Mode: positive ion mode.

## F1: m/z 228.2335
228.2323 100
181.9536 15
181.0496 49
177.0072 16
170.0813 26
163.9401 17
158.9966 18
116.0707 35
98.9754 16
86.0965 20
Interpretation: Ion formula probably C14H30NO+. This scan alone may not settle the call. Much of the strong signal is not assigned to this ion. RT = 88 s

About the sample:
Sample origin: Zea mays
MS platform: Q-Exactive
Preparation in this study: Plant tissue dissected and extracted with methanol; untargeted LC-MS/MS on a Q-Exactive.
This injection: treatment: untreated control; extract: methanol; material: corn plant tissue
Data set: Corn-Bacillus Interaction V
Accession: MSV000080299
